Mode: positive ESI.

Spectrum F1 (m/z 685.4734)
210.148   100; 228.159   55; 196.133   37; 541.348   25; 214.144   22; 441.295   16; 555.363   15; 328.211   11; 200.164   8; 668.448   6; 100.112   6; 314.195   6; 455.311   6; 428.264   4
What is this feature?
Ion C35H65N4O9+, likely [M+NH4]+ of C35H61N3O9; structure open. Likely class: Peptidomimetics. (p = 0.98). Elutes at 6.9 min.
Assigned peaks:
- 668.448 C35H62N3O9+ (NH3 lost)
- 555.363 C29H51N2O8+
- 541.348 C28H49N2O8+
- 455.311 C24H43N2O6+
- 441.295 C23H41N2O6+
- 328.211 C17H30NO5+
- 314.195 C16H28NO5+
- 228.159 C12H22NO3+
- 214.144 C11H20NO3+
- 210.148 C12H20NO2+
- 200.164 C11H22NO2+
- 196.133 C11H18NO2+
- 100.112 C6H14N+
Ranked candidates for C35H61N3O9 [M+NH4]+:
- Enniatin A1, CCC(C)C1C(=O)OC(C(C)C)C(=O)N(C)C(C(C)CC)C(=O)OC(C(C)C)C(=O)N(C)C(C(C)C)C(=O)OC(C(C)C)C(=O)N1C 0.10
- CCC(C)C1C(=O)OC(C(C)C)C(=O)N(C)C(CC(C)C)C(=O)OC(C(C)C)C(=O)N(C)C(C(C)C)C(=O)OC(C(C)C)C(=O)N1C 0.03
- other 0.87

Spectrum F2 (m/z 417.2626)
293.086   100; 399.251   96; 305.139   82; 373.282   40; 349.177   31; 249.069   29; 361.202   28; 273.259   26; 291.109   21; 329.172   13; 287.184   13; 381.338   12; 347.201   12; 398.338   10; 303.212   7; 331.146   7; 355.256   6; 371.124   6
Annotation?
Tentative composition C25H37O5+. This scan alone may not settle the call. Elutes at 6.9 min.

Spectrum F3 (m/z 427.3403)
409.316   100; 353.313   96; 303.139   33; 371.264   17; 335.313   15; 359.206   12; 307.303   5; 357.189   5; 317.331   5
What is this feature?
Tentative composition C25H47O5+. This scan alone may not settle the call. Much of the strong signal is not assigned to this ion. Elutes at 6.9 min.

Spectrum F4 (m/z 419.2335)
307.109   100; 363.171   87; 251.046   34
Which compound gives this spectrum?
[M+H]+ of C24H35O4P; a weak lead is CC(C)(C)c1ccc(OP(=O)(O)Oc2ccccc2C(C)(C)C)c(C(C)(C)C)c1 or something close to it. Likely class: Organic phosphoric acids and derivatives. (p = 0.50). Elutes at 7.0 min.
Assigned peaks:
- 363.171 C20H28O4P+ (C4H8 lost)
- 307.109 C16H20O4P+
- 251.046 C12H12O4P+
Ranked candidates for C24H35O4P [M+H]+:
- CC(C)(C)c1ccc(OP(=O)(O)Oc2ccccc2C(C)(C)C)c(C(C)(C)C)c1 0.22
- CC(C)(C)c1ccc(OP(=O)(O)Oc2ccc(C(C)(C)C)cc2C(C)(C)C)cc1 (in silico) 0.05
- other 0.73

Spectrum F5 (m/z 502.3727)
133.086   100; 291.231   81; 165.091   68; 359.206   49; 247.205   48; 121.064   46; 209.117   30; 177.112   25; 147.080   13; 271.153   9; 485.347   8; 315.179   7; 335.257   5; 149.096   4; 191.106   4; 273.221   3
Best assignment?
[M+NH4]+ of C27H48O7; a weak lead is CCCCCCCCCc1ccc(OCCOCCOCCOCCOCCOCCO)cc1 or something close to it. Likely class: Benzene and substituted derivatives. (p = 0.52). Elutes at 7.0 min.
Assigned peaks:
- 485.347 C27H49O7+ (NH3 lost)
- 359.206 C18H31O7+
- 315.179 C16H27O6+
- 271.153 C14H23O5+
- 247.205 C17H27O+
- 209.117 C12H17O3+
- 165.091 C10H13O2+
- 147.080 C10H11O+
- 121.064 C8H9O+
Ranked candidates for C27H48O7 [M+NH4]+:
- CCCCCCCCCc1ccc(OCCOCCOCCOCCOCCOCCO)cc1 0.37
- CCCCCCC(C)(C)c1ccc(OCCOCCOCCOCCOCCOCCO)cc1 0.29
- CCC(C)CCC(CC)c1ccc(OCCOCCOCCOCCOCCOCCO)cc1 0.04
- other 0.30

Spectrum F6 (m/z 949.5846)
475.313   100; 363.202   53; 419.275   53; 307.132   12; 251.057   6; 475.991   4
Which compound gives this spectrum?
Tentative composition C56H87O8P2+. This scan alone may not settle the call. (p = 0.74). Elutes at 7.0 min.
Assigned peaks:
- 307.132 C20H19O3+
Ranked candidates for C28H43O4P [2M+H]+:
- bis(2,4-ditert-butylphenyl) hydrogen phosphate, CC(C)(C)c1ccc(OP(=O)(O)Oc2ccc(C(C)(C)C)cc2C(C)(C)C)c(C(C)(C)C)c1 0.29
- bis(2,6-ditert-butylphenyl) hydrogen phosphate, CC(C)(C)c1cccc(C(C)(C)C)c1OP(=O)(O)Oc1c(C(C)(C)C)cccc1C(C)(C)C 0.03
- other 0.68

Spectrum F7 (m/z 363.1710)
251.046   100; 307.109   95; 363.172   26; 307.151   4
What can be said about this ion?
Tentative composition C20H28O4P+. Likely class: Organic phosphoric acids and derivatives. (p = 0.60). Elutes at 7.0 min.
Assigned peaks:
- 363.172 C20H28O4P+ precursor
- 307.109 C16H20O4P+ (C4H8 lost)
- 251.046 C12H12O4P+
Ranked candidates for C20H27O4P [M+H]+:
- bis(4-tert-butylphenyl) hydrogen phosphate, CC(C)(C)c1ccc(OP(=O)(O)Oc2ccc(C(C)(C)C)cc2)cc1 0.17
- dibutyl (4-phenylphenyl) phosphate, CCCCOP(=O)(OCCCC)Oc1ccc(-c2ccccc2)cc1 0.06
- bis(2-tert-butylphenyl) hydrogen phosphate, CC(C)(C)c1ccccc1OP(=O)(O)Oc1ccccc1C(C)(C)C 0.03
- other 0.74

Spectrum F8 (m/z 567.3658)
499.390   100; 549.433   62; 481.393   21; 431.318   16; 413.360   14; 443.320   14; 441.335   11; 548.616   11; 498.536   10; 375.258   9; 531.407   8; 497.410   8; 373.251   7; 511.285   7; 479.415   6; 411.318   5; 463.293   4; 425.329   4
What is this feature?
Ion formula C35H51O6+; adduct and structure open. This scan alone may not settle the call. Much of the strong signal is not assigned to this ion. Elutes at 7.1 min.

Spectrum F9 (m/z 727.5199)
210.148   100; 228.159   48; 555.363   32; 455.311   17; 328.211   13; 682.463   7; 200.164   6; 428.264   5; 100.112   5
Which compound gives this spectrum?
Tentative composition C38H71N4O9+. (p = 0.59). Elutes at 7.1 min.
Assigned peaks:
- 682.463 C36H64N3O9+ (C2H7N lost)
- 555.363 C29H51N2O8+
- 455.311 C24H43N2O6+
- 428.264 C22H38NO7+
- 328.211 C17H30NO5+
- 228.159 C12H22NO3+
- 210.148 C12H20NO2+
- 200.164 C11H22NO2+
- 100.112 C6H14N+

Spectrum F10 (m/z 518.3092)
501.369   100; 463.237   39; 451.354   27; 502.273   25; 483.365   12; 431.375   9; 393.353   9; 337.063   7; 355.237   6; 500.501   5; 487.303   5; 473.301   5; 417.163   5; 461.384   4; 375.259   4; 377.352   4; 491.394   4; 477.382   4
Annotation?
Tentative composition C29H44NO7+. Another ion of the same compound would help confirm this. Much of the strong signal is not assigned to this ion. Elutes at 7.2 min.

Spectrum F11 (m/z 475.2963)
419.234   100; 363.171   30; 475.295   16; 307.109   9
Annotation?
Tentative composition C28H44O4P+. (p = 0.59). Elutes at 7.3 min.
Assigned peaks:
- 475.295 C28H44O4P+ precursor
- 419.234 C24H36O4P+ (C4H8 lost)
- 363.171 C20H28O4P+
- 307.109 C16H20O4P+
Ranked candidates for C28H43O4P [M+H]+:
- bis(2,4-ditert-butylphenyl) hydrogen phosphate, CC(C)(C)c1ccc(OP(=O)(O)Oc2ccc(C(C)(C)C)cc2C(C)(C)C)c(C(C)(C)C)c1 0.35
- other 0.65

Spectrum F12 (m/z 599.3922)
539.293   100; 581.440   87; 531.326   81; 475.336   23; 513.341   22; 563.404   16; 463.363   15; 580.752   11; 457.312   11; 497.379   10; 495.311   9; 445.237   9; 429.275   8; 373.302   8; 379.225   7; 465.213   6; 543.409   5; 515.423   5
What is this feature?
Tentative composition C36H55O7+. This scan alone may not settle the call. Much of the strong signal is not assigned to this ion. Elutes at 7.3 min.

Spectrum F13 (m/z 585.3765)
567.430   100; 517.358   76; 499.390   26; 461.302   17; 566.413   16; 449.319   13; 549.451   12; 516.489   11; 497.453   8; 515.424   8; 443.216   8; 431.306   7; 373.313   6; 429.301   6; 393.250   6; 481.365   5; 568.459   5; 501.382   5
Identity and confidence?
Ion formula C35H53O7+; adduct and structure open. This scan alone may not settle the call. Much of the strong signal is not assigned to this ion. Elutes at 7.3 min.

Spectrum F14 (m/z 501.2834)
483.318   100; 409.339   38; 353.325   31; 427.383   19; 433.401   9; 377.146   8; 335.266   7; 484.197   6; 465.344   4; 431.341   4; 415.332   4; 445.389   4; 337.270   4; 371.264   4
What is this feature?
Tentative composition C29H41O7+. This scan alone may not settle the call. Much of the strong signal is not assigned to this ion. Elutes at 7.3 min.

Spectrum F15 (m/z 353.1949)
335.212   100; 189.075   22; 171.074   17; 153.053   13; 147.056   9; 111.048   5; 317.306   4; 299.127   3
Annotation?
Ion formula C19H29O6+; adduct and structure open. This scan alone may not settle the call. Much of the strong signal is not assigned to this ion. Elutes at 7.3 min.

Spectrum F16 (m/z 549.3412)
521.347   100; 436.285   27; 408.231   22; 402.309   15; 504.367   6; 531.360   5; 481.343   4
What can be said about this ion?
Ion C32H45N4O4+, likely [M+H]+ of C32H44N4O4; structure open. Likely class: Carboxylic acids and derivatives. This scan alone may not settle the call. (p = 0.87). Elutes at 7.3 min.
Assigned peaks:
- 521.347 C31H45N4O3+ (CO lost)
- 436.285 C28H38NO3+
- 408.231 C29H30NO+
- 402.309 C24H40N3O2+

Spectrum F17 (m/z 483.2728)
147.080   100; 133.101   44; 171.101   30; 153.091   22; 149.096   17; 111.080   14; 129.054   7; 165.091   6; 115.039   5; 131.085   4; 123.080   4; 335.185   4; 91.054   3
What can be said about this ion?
Tentative composition C29H39O6+. (p = 0.56). Elutes at 7.3 min.
Assigned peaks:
- 171.101 C9H15O3+
- 165.091 C10H13O2+
- 153.091 C9H13O2+
- 149.096 C10H13O+
- 147.080 C10H11O+
- 133.101 C10H13+
- 129.054 C6H9O3+
- 115.039 C5H7O3+
- 111.080 C7H11O+
Ranked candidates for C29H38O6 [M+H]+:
- C=CCC1OC(c2ccc(CCC)cc2)OC2C(C(O)CO)OC(c3ccc(CCC)cc3)OC12 0.11
- other 0.89

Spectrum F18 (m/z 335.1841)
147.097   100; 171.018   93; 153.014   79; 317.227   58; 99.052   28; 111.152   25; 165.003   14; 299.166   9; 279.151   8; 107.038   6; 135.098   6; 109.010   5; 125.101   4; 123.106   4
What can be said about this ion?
Tentative composition C19H27O5+. Another ion of the same compound would help confirm this. Much of the strong signal is not assigned to this ion. Elutes at 7.3 min.

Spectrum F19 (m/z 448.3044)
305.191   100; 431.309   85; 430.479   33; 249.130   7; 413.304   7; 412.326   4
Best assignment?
Ion formula C26H42NO5+; adduct and structure open. This scan alone may not settle the call. Much of the strong signal is not assigned to this ion. Elutes at 7.4 min.

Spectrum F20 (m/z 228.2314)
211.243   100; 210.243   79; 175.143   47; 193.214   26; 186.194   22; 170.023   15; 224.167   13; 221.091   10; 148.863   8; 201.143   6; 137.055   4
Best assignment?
Tentative composition C14H30NO+. This scan alone may not settle the call. Much of the strong signal is not assigned to this ion. Elutes at 7.4 min.

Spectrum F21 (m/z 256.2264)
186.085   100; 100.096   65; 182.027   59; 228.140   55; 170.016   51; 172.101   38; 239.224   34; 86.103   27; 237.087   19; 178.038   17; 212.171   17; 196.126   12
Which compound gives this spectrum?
Tentative composition C15H30NO2+. Much of the strong signal is not assigned to this ion. Elutes at 7.4 min.

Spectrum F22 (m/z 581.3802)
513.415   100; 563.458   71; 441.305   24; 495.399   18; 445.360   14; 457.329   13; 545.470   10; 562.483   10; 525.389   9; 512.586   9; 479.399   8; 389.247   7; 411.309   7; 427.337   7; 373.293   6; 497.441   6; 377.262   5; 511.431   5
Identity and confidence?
Tentative composition C36H53O6+. This scan alone may not settle the call. Much of the strong signal is not assigned to this ion. Elutes at 7.4 min.

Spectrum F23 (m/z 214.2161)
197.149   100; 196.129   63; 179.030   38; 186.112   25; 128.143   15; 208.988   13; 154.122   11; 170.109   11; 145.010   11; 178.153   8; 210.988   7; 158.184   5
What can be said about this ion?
Tentative composition C13H28NO+. This scan alone may not settle the call. Much of the strong signal is not assigned to this ion. Elutes at 7.4 min.

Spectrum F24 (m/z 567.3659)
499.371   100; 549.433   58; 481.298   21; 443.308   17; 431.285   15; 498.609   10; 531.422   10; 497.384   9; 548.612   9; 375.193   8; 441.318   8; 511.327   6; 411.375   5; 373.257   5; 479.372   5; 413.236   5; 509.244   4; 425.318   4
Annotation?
Ion formula C35H51O6+; adduct and structure open. This scan alone may not settle the call. Much of the strong signal is not assigned to this ion. Elutes at 7.5 min.

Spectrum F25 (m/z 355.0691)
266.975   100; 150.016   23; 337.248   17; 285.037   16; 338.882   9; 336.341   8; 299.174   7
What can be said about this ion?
Reads as siloxane background ion. This scan alone may not settle the call. (p = 0.93). Elutes at 7.6 min.

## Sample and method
Source given for the study: soil microbial community
MS platform: LTQ Orbitrap Velos Pro
This injection: method: LC-MS/MS positive mode, reversed-phase lipidomics; time: 180 min after wet-up; treatment: rewetting with water to 19% gravimetric water; material: arid grassland soil
Dataset: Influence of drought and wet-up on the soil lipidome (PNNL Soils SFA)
Keywords: soil lipidomics, drought, wet-up
